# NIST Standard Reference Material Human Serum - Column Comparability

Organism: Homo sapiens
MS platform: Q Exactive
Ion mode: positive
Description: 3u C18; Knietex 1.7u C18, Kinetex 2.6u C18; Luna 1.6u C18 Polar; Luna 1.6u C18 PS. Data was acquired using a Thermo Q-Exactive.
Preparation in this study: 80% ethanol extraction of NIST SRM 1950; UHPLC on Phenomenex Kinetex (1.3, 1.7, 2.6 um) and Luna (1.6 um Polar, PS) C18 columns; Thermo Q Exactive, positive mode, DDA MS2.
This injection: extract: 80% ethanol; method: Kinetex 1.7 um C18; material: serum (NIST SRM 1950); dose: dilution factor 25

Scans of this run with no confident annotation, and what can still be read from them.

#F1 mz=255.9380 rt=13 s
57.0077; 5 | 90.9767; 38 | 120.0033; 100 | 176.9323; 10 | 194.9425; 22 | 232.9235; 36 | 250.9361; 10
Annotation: Reads as inorganic or metal-containing ion. (p = 0.80)

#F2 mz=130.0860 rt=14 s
83.0605; 13 | 84.0445; 100 <C4H6NO+ (loss of C2H6O)> | 84.0809; 81 <C5H10N+ (loss of CH2O2)> | 87.0041; 12 | 102.0222; 5 | 107.0007; 4 | 112.0997; 9 | 130.0862; 37 <C6H12NO2+ precursor>
Annotation: [M+H]+ of C6H11NO2; best candidate, uncertain: Pipecolic acid, O=C(O)C1CCCCN1. Likely class: Carboxylic acids and derivatives. (p = 0.68).
Possible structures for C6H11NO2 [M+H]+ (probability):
68% Pipecolic acid, O=C(O)C1CCCCN1
32% none of these

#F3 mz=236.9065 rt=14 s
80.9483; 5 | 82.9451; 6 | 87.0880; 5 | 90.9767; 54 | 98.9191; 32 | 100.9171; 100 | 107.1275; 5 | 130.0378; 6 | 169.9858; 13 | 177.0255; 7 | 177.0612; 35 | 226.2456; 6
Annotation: Reads as inorganic or metal-containing ion. (p = 0.80)

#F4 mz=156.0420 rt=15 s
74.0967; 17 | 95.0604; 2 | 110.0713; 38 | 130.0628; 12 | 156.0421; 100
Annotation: Reads as inorganic or metal-containing ion. A better scan would help confirm this. (p = 0.78)

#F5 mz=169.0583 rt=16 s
96.0683; 8 | 98.0349; 5 | 109.0760; 15 | 124.0369; 7 <C4H7NNaO2+ (loss of CH3NO)> | 124.0869; 20 | 126.0298; 30 | 126.1025; 5 | 141.0406; 27 | 151.0477; 100 <C5H8N2NaO2+ (loss of H2O)> | 152.0090; 8 | 152.0318; 43 <C5H7NNaO3+ (loss of NH3)> | 169.0573; 10 <C5H10N2NaO3+ precursor>
Annotation: [M+Na]+ of C5H10N2O3, probably Glutamine, NC(=O)CCC(N)C(=O)O. (p = 0.80).
Possible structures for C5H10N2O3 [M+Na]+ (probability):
80% Glutamine, NC(=O)CCC(N)C(=O)O
20% none of these

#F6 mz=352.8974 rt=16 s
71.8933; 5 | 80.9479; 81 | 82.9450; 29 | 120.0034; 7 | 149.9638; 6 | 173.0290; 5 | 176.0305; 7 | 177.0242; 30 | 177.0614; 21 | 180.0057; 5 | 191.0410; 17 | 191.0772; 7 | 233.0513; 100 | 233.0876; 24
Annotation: Reads as inorganic or metal-containing ion. A better scan would help confirm this. (p = 0.78)

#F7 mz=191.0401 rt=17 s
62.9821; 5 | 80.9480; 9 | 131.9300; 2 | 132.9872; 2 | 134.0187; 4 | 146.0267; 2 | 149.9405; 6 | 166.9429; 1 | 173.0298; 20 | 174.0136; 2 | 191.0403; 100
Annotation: Reads as inorganic or metal-containing ion. A better scan would help confirm this. (p = 0.78)

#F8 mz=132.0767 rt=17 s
70.0654; 5 | 72.9374; 6 | 85.0842; 4 | 86.0602; 10 | 87.0554; 4 <C3H7N2O+ (loss of CH3NO)> | 90.0550; 100 <C3H8NO2+ (loss of CH2N2)> | 90.9032; 14 | 132.0767; 59 <C4H10N3O2+ precursor>
Annotation: [M+H]+ of C4H9N3O2, probably Creatine, CN(CC(=O)O)C(=N)N. (p = 0.86).
Possible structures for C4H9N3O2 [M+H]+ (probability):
86% Creatine, CN(CC(=O)O)C(=N)N
14% none of these

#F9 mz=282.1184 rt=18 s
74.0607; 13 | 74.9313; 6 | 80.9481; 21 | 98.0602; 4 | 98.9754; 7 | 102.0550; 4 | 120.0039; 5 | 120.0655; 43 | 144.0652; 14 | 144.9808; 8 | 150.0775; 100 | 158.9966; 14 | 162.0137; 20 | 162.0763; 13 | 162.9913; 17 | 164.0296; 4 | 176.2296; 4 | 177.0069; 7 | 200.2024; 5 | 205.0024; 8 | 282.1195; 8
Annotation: Mass differences fit C5H8O4 to 150.0775, C6H10O5 to 120.0655.

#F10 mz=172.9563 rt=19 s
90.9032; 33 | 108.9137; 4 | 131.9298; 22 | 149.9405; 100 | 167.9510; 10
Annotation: Reads as inorganic or metal-containing ion. (p = 0.80)

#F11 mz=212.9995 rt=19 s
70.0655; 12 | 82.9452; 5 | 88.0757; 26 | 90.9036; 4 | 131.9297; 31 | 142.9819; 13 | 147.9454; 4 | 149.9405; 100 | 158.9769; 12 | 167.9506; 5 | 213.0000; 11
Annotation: Reads as inorganic or metal-containing ion. (p = 0.80)

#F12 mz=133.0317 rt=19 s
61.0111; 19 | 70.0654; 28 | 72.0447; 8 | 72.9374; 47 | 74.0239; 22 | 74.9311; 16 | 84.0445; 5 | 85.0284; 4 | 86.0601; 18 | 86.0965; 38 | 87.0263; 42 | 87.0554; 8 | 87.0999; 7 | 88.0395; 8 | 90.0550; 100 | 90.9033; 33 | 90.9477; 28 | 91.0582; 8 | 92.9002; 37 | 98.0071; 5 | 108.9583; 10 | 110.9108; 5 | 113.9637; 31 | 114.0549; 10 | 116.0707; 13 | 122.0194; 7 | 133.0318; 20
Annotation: Mass differences fit CH2O2 to 87.0263.

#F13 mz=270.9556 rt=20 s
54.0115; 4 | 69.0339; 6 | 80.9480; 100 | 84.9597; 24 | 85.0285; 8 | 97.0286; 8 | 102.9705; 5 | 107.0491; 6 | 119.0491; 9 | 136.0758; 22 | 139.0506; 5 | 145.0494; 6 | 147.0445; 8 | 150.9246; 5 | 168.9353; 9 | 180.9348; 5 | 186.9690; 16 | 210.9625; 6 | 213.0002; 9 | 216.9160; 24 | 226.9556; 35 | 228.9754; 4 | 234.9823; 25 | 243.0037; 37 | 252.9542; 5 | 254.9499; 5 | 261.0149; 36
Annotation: Not annotated.

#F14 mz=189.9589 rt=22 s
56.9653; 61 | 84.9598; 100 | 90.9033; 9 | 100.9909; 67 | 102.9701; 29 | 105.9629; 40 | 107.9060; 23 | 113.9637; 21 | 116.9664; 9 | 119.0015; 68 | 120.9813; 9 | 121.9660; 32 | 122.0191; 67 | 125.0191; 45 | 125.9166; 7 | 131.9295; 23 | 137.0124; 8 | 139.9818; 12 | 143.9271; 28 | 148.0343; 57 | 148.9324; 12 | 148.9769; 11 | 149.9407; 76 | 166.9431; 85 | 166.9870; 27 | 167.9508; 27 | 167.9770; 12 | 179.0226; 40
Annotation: Reads as inorganic or metal-containing ion. (p = 0.80)

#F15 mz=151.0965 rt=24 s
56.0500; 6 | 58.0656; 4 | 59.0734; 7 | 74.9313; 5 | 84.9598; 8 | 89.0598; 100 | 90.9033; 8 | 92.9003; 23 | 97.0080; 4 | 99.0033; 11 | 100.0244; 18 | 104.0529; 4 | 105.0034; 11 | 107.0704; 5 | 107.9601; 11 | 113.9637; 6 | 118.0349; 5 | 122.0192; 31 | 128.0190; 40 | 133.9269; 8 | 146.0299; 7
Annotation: [M+H]+ of C6H14O4, probably Triethylene glycol, OCCOCCOCCO. Much of the strong signal is not assigned to this ion.

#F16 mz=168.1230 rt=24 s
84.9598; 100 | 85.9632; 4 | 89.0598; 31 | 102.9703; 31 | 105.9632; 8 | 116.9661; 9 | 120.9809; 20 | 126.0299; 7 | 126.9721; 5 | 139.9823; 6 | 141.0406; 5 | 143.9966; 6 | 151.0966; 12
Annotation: Composition C6H18NO4+; not identified further. Much of the strong signal is not assigned to this ion.

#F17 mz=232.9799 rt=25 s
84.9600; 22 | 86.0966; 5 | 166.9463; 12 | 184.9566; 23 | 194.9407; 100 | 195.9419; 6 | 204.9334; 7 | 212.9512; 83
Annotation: Reads as inorganic or metal-containing ion. (p = 0.80)

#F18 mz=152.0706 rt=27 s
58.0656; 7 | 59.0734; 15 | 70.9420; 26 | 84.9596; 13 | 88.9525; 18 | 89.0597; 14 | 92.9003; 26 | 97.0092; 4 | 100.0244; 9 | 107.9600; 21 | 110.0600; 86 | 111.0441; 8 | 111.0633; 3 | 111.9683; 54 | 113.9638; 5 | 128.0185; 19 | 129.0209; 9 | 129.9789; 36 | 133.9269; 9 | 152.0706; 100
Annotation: C8H10NO2+; most likely C8H9NO2 as [M+H]+. No structure assigned.

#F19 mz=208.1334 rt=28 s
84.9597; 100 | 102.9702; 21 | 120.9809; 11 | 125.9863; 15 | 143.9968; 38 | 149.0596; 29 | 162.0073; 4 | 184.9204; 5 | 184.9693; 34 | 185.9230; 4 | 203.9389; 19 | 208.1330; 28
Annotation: Best ion formula, uncertain: C12H18NO2+. Much of the strong signal is not assigned to this ion.
